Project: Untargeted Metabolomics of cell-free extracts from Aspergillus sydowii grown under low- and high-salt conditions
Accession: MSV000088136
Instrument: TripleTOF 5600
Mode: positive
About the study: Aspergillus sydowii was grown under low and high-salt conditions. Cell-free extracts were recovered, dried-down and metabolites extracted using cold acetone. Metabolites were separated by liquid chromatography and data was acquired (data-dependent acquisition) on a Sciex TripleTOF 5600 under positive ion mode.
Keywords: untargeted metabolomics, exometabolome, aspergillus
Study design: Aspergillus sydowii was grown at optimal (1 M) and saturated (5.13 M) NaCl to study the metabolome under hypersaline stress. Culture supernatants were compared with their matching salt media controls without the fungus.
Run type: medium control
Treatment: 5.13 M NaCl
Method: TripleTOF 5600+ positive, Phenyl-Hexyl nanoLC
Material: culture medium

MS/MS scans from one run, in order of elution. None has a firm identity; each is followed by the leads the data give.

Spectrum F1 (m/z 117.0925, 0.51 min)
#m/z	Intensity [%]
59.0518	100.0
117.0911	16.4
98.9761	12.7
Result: The ion is C6H13O2+. Some main peaks are unassigned, so the spectrum may be mixed.

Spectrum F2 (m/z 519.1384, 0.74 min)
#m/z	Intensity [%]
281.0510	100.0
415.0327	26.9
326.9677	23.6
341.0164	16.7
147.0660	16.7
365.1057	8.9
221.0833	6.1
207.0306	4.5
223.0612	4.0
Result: Likely siloxane background ion. Confidence 0.95.

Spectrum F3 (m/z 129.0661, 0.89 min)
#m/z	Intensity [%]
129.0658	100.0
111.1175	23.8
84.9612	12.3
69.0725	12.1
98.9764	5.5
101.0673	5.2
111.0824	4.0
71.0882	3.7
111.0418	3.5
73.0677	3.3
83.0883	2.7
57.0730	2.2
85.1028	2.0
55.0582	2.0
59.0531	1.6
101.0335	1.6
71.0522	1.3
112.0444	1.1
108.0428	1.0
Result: Best ion formula, uncertain: C5H9N2O2+.

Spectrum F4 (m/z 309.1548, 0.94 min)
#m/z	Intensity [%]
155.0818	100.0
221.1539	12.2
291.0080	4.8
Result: Best ion formula, uncertain: C14H21N4O4+. Confidence 0.89.
Peak formulas, by exact mass: 155.0818 C7H11N2O2+

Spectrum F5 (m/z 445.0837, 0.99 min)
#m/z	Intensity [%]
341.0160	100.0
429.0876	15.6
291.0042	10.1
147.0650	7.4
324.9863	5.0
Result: Likely siloxane background ion. Confidence 0.95.

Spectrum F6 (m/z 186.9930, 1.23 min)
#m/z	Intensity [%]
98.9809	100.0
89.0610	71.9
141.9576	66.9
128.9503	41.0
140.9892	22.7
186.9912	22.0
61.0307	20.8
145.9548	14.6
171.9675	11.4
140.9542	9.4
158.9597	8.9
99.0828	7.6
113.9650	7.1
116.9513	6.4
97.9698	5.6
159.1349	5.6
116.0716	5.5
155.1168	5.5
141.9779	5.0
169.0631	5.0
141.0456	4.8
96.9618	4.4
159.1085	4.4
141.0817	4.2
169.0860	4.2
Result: Likely inorganic or metal-containing ion. Confidence 0.80.

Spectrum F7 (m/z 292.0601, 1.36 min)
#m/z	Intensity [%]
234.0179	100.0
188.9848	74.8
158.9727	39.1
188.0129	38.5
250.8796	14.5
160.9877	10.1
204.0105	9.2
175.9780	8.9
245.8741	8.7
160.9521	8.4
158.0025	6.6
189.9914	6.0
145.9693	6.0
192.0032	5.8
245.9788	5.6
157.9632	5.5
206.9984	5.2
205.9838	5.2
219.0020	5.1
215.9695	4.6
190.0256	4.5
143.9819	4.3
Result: Tentative formulas, best first: C9H14N3O6S+, score 0.13.

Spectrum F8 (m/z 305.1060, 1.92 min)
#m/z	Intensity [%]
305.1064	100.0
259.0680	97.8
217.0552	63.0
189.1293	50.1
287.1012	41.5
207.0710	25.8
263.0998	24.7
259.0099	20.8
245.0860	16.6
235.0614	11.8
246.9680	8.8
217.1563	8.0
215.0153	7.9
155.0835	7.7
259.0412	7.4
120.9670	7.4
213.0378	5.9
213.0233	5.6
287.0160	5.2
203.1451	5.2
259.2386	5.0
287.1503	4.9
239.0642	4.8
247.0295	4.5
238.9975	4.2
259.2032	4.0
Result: Losses from the precursor: C2H4O2 to 245.0860. Tentative formulas, best first: C14H17N4O2S+, score 0.12.

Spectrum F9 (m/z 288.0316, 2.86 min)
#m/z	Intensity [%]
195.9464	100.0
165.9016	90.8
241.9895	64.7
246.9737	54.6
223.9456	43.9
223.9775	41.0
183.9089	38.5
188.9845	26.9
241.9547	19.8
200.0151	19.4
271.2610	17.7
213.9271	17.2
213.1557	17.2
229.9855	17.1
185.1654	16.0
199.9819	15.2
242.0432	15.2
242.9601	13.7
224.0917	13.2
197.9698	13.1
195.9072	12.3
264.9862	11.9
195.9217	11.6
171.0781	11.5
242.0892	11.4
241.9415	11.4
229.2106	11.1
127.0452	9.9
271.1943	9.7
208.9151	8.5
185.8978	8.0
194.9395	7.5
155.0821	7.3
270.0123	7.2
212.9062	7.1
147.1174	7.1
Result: Losses from the precursor: C2H6O to 241.9895.

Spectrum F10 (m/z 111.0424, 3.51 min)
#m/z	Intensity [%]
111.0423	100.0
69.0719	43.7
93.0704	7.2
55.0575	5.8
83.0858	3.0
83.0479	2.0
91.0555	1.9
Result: No annotation.

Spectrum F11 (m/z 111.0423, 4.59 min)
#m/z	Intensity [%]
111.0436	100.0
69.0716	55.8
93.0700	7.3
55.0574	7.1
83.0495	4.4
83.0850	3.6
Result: No annotation.

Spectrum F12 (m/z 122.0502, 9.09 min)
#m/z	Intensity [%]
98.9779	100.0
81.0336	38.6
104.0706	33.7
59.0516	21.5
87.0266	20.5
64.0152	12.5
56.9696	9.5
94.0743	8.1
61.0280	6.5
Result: No confident match or formula.

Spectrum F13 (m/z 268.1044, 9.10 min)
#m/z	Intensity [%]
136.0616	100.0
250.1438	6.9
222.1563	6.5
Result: Losses from the precursor: C5H8O4 to 136.0616. Tentative formulas, best first: C9H18NO8+, score 0.11.

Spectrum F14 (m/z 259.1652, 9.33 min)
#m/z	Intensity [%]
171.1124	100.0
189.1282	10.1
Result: Best ion formula, uncertain: C12H23N2O4+. Confidence 0.51.
Peak formulas, by exact mass: 171.1124 C8H15N2O2+ (C4H8O2 lost)

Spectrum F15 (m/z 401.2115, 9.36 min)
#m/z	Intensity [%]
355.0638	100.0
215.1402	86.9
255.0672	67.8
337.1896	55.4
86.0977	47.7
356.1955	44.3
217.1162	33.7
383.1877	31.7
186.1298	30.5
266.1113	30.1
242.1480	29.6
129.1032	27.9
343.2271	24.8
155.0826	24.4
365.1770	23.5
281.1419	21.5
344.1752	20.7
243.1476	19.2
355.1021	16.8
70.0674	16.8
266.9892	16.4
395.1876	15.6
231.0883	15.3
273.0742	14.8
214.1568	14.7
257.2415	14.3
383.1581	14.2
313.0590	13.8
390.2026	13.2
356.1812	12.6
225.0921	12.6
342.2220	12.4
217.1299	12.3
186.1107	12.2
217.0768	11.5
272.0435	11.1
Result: By mass alone: 86.0977 C5H12N+. Possible markers: 86.0977 (leucine or isoleucine immonium).

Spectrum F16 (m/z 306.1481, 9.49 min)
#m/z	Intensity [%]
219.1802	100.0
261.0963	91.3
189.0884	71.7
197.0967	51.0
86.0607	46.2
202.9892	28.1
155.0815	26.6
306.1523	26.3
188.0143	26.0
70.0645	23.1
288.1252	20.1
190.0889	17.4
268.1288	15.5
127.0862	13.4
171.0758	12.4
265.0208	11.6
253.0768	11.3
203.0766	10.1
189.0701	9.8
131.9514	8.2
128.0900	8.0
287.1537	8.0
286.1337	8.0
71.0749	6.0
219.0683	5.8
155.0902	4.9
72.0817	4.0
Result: By mass alone: 86.0607 C4H8NO+, 70.0645 C4H8N+. Possible markers: 70.0645 (proline immonium).
